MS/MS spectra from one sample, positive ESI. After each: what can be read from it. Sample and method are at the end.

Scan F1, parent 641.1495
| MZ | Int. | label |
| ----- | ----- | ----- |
| 477.0829 | 3 |  |
| 319.0710 | 3 |  |
| 318.0689 | 18 |  |
| 317.0659 | 100 | C16H13O7+ |
| 304.0537 | 2 |  |
| 303.0495 | 13 | C15H11O7+ |
| 302.0417 | 7 |  |
| 163.0388 | 7 | C9H7O3+ |
Likely formula C31H29O15 ([M]+, ion C31H29O15+). Confidence 0.85. Eluted at 4.3 min.
Ranked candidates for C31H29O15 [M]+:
  COc1cc(-c2[o+]c3cc(O)cc(O)c3cc2OC2OC(COC(=O)C=Cc3ccc(O)c(O)c3)C(O)C(O)C2O)cc(O)c1O 46%
  not listed 54%

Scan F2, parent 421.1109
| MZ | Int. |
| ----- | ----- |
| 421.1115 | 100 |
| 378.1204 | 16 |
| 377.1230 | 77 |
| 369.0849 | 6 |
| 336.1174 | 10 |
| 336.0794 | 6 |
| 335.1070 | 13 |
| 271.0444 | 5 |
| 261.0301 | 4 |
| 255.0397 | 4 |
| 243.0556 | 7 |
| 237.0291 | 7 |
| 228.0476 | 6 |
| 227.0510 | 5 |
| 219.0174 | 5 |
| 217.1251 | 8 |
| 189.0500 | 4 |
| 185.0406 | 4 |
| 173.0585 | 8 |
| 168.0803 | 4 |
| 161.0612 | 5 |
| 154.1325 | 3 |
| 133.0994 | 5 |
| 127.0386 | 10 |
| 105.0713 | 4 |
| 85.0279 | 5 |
Composition C18H22NaO10+; not identified further. This scan alone may not settle the call. Eluted at 4.3 min.

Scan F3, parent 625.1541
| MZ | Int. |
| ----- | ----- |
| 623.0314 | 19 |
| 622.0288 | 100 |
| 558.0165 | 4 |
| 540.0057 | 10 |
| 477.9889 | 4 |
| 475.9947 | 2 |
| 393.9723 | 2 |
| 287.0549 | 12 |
Best ion formula, uncertain: C31H29O14+. This scan alone may not settle the call. Much of the strong signal is not assigned to this ion. Eluted at 4.4 min.

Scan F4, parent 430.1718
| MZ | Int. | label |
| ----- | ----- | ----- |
| 391.1332 | 51 |  |
| 383.1028 | 35 |  |
| 255.0406 | 14 |  |
| 237.0278 | 52 |  |
| 231.0476 | 20 |  |
| 219.0175 | 34 |  |
| 201.0080 | 16 |  |
| 181.1230 | 37 | C11H17O2+ |
| 163.1112 | 47 | C11H15O+ |
| 163.0379 | 32 |  |
| 159.0290 | 85 | C6H7O5+ |
| 150.0683 | 14 | C9H10O2+• |
| 145.1011 | 25 | C11H13+ |
| 145.0498 | 39 | C6H9O4+ |
| 135.1157 | 29 |  |
| 128.0427 | 13 |  |
| 127.0384 | 100 | C6H7O3+ |
| 121.1012 | 35 | C9H13+ |
| 121.0642 | 26 | C8H9O+ |
| 109.0287 | 45 | C6H5O2+ |
| 107.0850 | 19 | C8H11+ |
| 105.0190 | 29 | C3H5O4+ |
| 99.0440 | 21 | C5H7O2+ |
| 97.0287 | 22 | C5H5O2+ |
| 93.0705 | 17 | C7H9+ |
| 87.0066 | 13 |  |
| 85.0279 | 23 | C4H5O2+ |
| 81.0339 | 13 | C5H5O+ |
Best ion formula, uncertain: C19H28NO10+. Confidence 0.54. Eluted at 4.5 min.

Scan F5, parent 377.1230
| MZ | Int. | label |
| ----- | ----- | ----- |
| 273.1119 | 26 | C16H17O4+ |
| 255.1023 | 10 | C16H15O3+ |
| 232.0737 | 17 | C13H12O4+• |
| 231.1016 | 7 | C14H15O3+ |
| 229.0878 | 13 |  |
| 227.1073 | 23 | C15H15O2+ |
| 214.0632 | 14 | C13H10O3+• |
| 213.0898 | 7 |  |
| 203.1038 | 7 |  |
| 202.0945 | 11 |  |
| 201.0914 | 100 | C13H13O2+ |
| 189.0902 | 10 | C12H13O2+ |
| 188.0479 | 12 |  |
| 187.0749 | 10 | C12H11O2+ |
| 186.0685 | 9 |  |
| 185.0980 | 7 |  |
| 177.0901 | 9 | C11H13O2+ |
| 177.0542 | 32 | C10H9O3+ |
| 175.0744 | 12 | C11H11O2+ |
| 174.0673 | 8 |  |
| 173.0970 | 7 | C12H13O+ |
| 169.0643 | 7 | C12H9O+ |
| 162.0663 | 8 |  |
| 161.0965 | 7 | C11H13O+ |
| 161.0612 | 16 |  |
| 159.0798 | 9 | C11H11O+ |
| 158.0728 | 8 |  |
| 145.0278 | 14 | C9H5O2+ |
Likely formula C19H20O8 ([M+H]+, ion C19H21O8+). Confidence 0.77. Eluted at 4.5 min.

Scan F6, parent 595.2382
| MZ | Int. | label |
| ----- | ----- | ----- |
| 593.1532 | 8 |  |
| 347.1853 | 10 | C20H27O5+ |
| 346.0982 | 25 |  |
| 345.0966 | 100 | C18H17O7+ |
| 330.1804 | 10 |  |
| 330.0779 | 4 |  |
| 329.1753 | 44 | C20H25O4+ |
| 302.1833 | 5 |  |
| 301.1800 | 30 | C19H25O3+ |
| 287.0550 | 17 | C15H11O6+ |
| 286.1847 | 5 |  |
| 285.1848 | 22 | C19H25O2+ |
| 284.1728 | 22 |  |
| 283.1695 | 68 | C19H23O2+ |
| 268.1778 | 8 |  |
| 267.1720 | 22 |  |
| 265.1574 | 8 |  |
| 259.0965 | 16 | C15H15O4+ |
| 243.1380 | 6 | C16H19O2+ |
| 241.1232 | 9 | C16H17O2+ |
| 225.1281 | 5 | C16H17O+ |
| 216.1105 | 5 |  |
| 215.1069 | 30 | C14H15O2+ |
| 197.0923 | 4 |  |
| 178.0576 | 9 |  |
| 177.0540 | 10 | C10H9O3+ |
| 163.0400 | 5 | C9H7O3+ |
| 127.0396 | 8 | C6H7O3+ |
Best ion formula, uncertain: C29H39O13+. Confidence 0.84. Eluted at 4.9 min.

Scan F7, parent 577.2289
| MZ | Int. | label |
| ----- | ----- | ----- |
| 332.1897 | 5 |  |
| 332.0807 | 6 |  |
| 331.1957 | 8 |  |
| 331.0836 | 17 |  |
| 330.1779 | 5 |  |
| 329.1747 | 20 | C20H25O4+ |
| 327.1845 | 5 |  |
| 311.1673 | 5 |  |
| 287.0537 | 6 |  |
| 283.1674 | 16 |  |
| 272.0614 | 12 |  |
| 271.0594 | 100 | C15H11O5+ |
| 267.1758 | 8 |  |
| 260.1010 | 7 |  |
| 259.0993 | 7 |  |
| 243.1416 | 6 |  |
| 225.1284 | 5 |  |
| 215.1060 | 11 | C14H15O2+ |
| 163.0397 | 8 | C9H7O3+ |
| 147.0407 | 23 |  |
Best ion formula, uncertain: C29H37O12+. Another ion of the same compound would help confirm this. Confidence 0.77. Eluted at 4.9 min.

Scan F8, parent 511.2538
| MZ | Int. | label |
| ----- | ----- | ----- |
| 332.1971 | 9 |  |
| 331.1896 | 38 | C20H27O4+ |
| 304.1982 | 6 |  |
| 303.1948 | 22 | C19H27O3+ |
| 289.1427 | 8 | C17H21O4+ |
| 287.1911 | 2 |  |
| 286.1867 | 21 |  |
| 285.1851 | 100 | C19H25O2+ |
| 268.1829 | 3 |  |
| 267.1731 | 7 |  |
| 244.1467 | 2 |  |
| 243.1387 | 11 | C16H19O2+ |
| 237.0098 | 3 |  |
| 231.1369 | 11 |  |
| 229.1227 | 3 |  |
| 225.1263 | 3 |  |
| 219.1379 | 2 |  |
| 217.1224 | 4 |  |
| 215.1077 | 6 |  |
| 205.1220 | 3 |  |
| 192.1129 | 3 |  |
| 191.1054 | 19 |  |
| 165.0938 | 3 |  |
| 163.0410 | 9 |  |
| 145.0529 | 2 |  |
| 127.0379 | 3 |  |
| 91.0560 | 2 |  |
| 85.0301 | 2 |  |
Likely formula C26H38O10 ([M+H]+, ion C26H39O10+). Confidence 0.79. Eluted at 5.0 min.

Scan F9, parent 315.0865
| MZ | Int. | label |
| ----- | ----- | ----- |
| 164.0425 | 9 |  |
| 163.0390 | 100 | C9H7O3+ |
| 149.0598 | 2 |  |
| 145.0285 | 18 | C9H5O2+ |
| 135.0438 | 25 | C8H7O2+ |
| 117.0332 | 6 | C8H5O+ |
Likely formula C17H14O6 ([M+H]+, ion C17H15O6+). Confidence 0.82. Eluted at 5.0 min.
Ranked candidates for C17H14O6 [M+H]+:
  3,4-Dihydroxycinnamoyl-(Z)-2-(3,4-dihydroxyphenyl)ethenol, O=C(C=Cc1ccc(O)c(O)c1)OC=Cc1ccc(O)c(O)c1 27%
  O=C(C=Cc1ccc(O)c(O)c1)Cc1ccc(O)cc1C(=O)O 6%
  O=C(C=Cc1ccc(O)c(O)c1)OC=Cc1cc(O)cc(O)c1 4%
  not listed 63%

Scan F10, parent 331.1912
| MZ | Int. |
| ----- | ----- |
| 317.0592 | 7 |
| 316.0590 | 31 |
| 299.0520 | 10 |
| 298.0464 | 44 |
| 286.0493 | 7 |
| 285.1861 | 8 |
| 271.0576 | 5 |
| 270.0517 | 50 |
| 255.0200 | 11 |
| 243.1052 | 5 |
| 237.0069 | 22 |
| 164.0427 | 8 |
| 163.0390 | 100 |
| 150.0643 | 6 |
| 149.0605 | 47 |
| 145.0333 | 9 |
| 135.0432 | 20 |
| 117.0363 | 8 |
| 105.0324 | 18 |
Best ion formula, uncertain: C20H27O4+. Eluted at 5.0 min.

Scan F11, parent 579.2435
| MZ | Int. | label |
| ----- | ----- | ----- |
| 337.1048 | 4 |  |
| 333.1989 | 4 |  |
| 332.1947 | 32 |  |
| 331.1913 | 100 | C20H27O4+ |
| 313.1812 | 2 |  |
| 303.1935 | 15 |  |
| 303.1103 | 3 |  |
| 290.1486 | 5 |  |
| 289.1442 | 14 | C17H21O4+ |
| 286.1878 | 15 |  |
| 285.1851 | 77 | C19H25O2+ |
| 285.1054 | 3 |  |
| 267.1788 | 6 |  |
| 243.1368 | 8 |  |
| 235.0956 | 3 |  |
| 232.1406 | 3 |  |
| 231.1389 | 20 | C15H19O2+ |
| 229.1258 | 2 |  |
| 215.1077 | 3 |  |
| 207.1022 | 2 |  |
| 192.1089 | 2 |  |
| 191.1074 | 11 | C12H15O2+ |
| 165.0942 | 2 |  |
| 163.0396 | 3 |  |
| 159.0260 | 3 |  |
| 145.0506 | 3 |  |
| 127.0372 | 5 |  |
| 85.0299 | 2 |  |
Best ion formula, uncertain: C29H39O12+. Confidence 0.81. Eluted at 5.1 min.

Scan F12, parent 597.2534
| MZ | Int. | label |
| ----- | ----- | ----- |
| 533.2393 | 7 | C28H37O10+ loss of CH2O2 + H2O |
| 333.1982 | 7 |  |
| 332.1940 | 20 |  |
| 331.1895 | 86 | C20H27O4+ |
| 329.1760 | 6 | C20H25O4+ |
| 313.1791 | 4 |  |
| 304.2035 | 4 |  |
| 303.1951 | 19 | C19H27O3+ |
| 289.1392 | 8 |  |
| 286.1886 | 32 |  |
| 285.1853 | 100 | C19H25O2+ |
| 283.1693 | 16 | C19H23O2+ |
| 268.1765 | 4 |  |
| 267.1780 | 9 |  |
| 243.1389 | 13 | C16H19O2+ |
| 235.0989 | 4 |  |
| 231.1364 | 13 |  |
| 229.1207 | 3 |  |
| 217.1238 | 3 |  |
| 215.1062 | 10 | C14H15O2+ |
| 191.1080 | 11 |  |
| 163.0384 | 6 | C9H7O3+ |
| 159.0284 | 8 | C6H7O5+ |
| 145.0487 | 5 | C6H9O4+ |
| 127.0396 | 15 | C6H7O3+ |
| 109.0300 | 5 |  |
| 105.0172 | 4 |  |
| 97.0284 | 4 |  |
Likely formula C29H40O13 ([M+H]+, ion C29H41O13+). Confidence 0.70. Eluted at 5.1 min.

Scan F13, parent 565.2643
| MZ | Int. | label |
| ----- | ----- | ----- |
| 317.2106 | 12 | C20H29O3+ |
| 311.2019 | 4 |  |
| 300.2049 | 20 |  |
| 299.2013 | 100 | C20H27O2+ |
| 297.1854 | 4 |  |
| 281.1900 | 8 | C20H25O+ |
| 275.1671 | 6 |  |
| 271.1223 | 6 |  |
| 258.1558 | 4 |  |
| 257.1539 | 22 | C17H21O2+ |
| 256.1454 | 4 |  |
| 243.1372 | 4 | C16H19O2+ |
| 239.1443 | 6 |  |
| 229.1215 | 6 | C15H17O2+ |
| 217.1205 | 6 |  |
| 216.1121 | 6 |  |
| 215.1075 | 26 | C14H15O2+ |
| 205.1221 | 6 | C13H17O2+ |
| 203.1119 | 3 |  |
| 191.1073 | 30 | C12H15O2+ |
| 165.0894 | 5 |  |
| 163.0397 | 9 | C9H7O3+ |
| 159.0288 | 7 | C6H7O5+ |
| 147.0435 | 4 | C9H7O2+ |
| 145.0471 | 7 |  |
| 127.0394 | 5 | C6H7O3+ |
| 109.0279 | 7 | C6H5O2+ |
| 95.0848 | 8 | C7H11+ |
Likely formula C29H40O11 ([M+H]+, ion C29H41O11+). Confidence 0.82. Eluted at 5.2 min.

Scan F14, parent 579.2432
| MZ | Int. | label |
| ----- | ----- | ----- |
| 369.1715 | 2 |  |
| 333.1971 | 4 |  |
| 332.1925 | 23 |  |
| 331.1909 | 100 | C20H27O4+ |
| 313.1833 | 4 |  |
| 304.2006 | 3 |  |
| 303.1950 | 15 | C19H27O3+ |
| 290.1507 | 3 |  |
| 289.1426 | 15 | C17H21O4+ |
| 287.1938 | 2 |  |
| 286.1906 | 21 |  |
| 285.1856 | 83 | C19H25O2+ |
| 267.1746 | 3 |  |
| 245.1507 | 3 |  |
| 243.1388 | 8 | C16H19O2+ |
| 232.1406 | 2 |  |
| 231.1382 | 12 | C15H19O2+ |
| 219.1359 | 4 |  |
| 217.1187 | 2 |  |
| 215.1071 | 3 |  |
| 191.1060 | 8 | C12H15O2+ |
| 159.0296 | 2 |  |
| 127.0383 | 4 |  |
| 109.0277 | 2 |  |
Best ion formula, uncertain: C29H39O12+. Confidence 0.81. Eluted at 5.6 min.

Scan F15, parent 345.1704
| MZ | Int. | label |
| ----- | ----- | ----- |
| 317.1743 | 12 | C19H25O4+ loss of CO |
| 301.1765 | 12 |  |
| 300.1672 | 12 |  |
| 299.1634 | 24 | C19H23O3+ loss of CH2O2 |
| 289.1781 | 17 |  |
| 283.1705 | 14 |  |
| 281.1553 | 11 |  |
| 273.1836 | 17 |  |
| 272.1718 | 13 |  |
| 271.1696 | 38 | C18H23O2+ loss of C2H2O3 |
| 257.1539 | 12 | C17H21O2+ loss of C3H4O3 |
| 257.1165 | 17 | C16H17O3+ loss of C4H8O2 |
| 253.1588 | 13 | C18H21O+ loss of C2H4O4 |
| 247.0941 | 12 |  |
| 241.1237 | 22 |  |
| 240.2330 | 16 |  |
| 239.1040 | 16 |  |
| 232.1057 | 12 |  |
| 231.1357 | 13 |  |
| 231.1013 | 100 | C14H15O3+ |
| 229.1227 | 31 | C15H17O2+ |
| 228.1161 | 12 |  |
| 217.1234 | 14 |  |
| 217.0871 | 10 |  |
| 215.1065 | 18 | C14H15O2+ |
| 211.1116 | 17 | C15H15O+ |
| 203.1072 | 22 | C13H15O2+ |
| 177.0914 | 19 | C11H13O2+ |
[M+H]+ of C20H24O5; best candidate, uncertain: Galdosol, CC(C)c1cc2c(c(O)c1O)C13CCCC(C)(C)C1C(OC3=O)C2=O. Confidence 0.51. Eluted at 5.7 min.
Ranked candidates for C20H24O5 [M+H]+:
  Galdosol, CC(C)c1cc2c(c(O)c1O)C13CCCC(C)(C)C1C(OC3=O)C2=O 51%
  CC(C)c1cc2c(c(O)c1O)C13CCCC(C)(C)C1C(=O)C2OC3=O 6%
  Safficinolide, CC(C)c1cc(C=O)c2c(c1O)OC(=O)C1C(C)(C)CCCC21C=O 5%
  rosmadial, CC(C)c1cc(C=O)c2c(c1O)OC(=O)C21CCCC(C)(C)C1C=O 4%
  not listed 34%

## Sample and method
Source given for the study: food metagenome
Acquired on: maXis
Preparation in this study: Global FoodOmics ethanol extraction; C18 reversed-phase UHPLC; Bruker maXis Impact QTOF, positive polarity data-dependent LC-MS/MS.
Material: rosemary
Method: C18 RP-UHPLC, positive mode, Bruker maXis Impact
Extract: ethanol
Setting: food
Food type: Rosemary
Data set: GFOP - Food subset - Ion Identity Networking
Keywords: GFOP, Food, FoodOmics, untargeted metabolomics
